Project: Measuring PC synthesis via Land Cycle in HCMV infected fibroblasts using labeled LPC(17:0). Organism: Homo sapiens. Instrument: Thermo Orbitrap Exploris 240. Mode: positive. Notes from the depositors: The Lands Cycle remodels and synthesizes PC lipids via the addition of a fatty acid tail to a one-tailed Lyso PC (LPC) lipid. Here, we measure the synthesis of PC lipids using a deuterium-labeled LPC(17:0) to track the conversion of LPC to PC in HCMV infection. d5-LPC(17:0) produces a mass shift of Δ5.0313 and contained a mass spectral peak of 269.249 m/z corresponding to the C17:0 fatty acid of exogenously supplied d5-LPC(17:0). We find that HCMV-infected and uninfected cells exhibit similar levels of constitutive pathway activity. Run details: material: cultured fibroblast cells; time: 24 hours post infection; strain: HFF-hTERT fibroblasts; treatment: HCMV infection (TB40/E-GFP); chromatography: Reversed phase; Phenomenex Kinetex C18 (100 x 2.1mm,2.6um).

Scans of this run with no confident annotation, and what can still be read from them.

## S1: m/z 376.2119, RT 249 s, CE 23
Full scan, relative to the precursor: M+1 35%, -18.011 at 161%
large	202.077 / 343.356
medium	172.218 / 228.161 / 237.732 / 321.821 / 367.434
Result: Best ion formula, uncertain: C21H30NO5+. This ion alone may not settle the call.

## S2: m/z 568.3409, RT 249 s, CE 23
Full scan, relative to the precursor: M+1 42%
large	184.073 [C5H15NO4P+]
medium	202.078 / 550.332 / 568.336 [precursor]
Result: A weak lead: LPC 22:6, C30H50NO7P, [M+H]+. Confidence 0.54.

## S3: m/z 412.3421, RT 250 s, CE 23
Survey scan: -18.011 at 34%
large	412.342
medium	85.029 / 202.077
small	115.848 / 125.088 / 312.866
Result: Best ion formula, uncertain: C24H46NO4+.
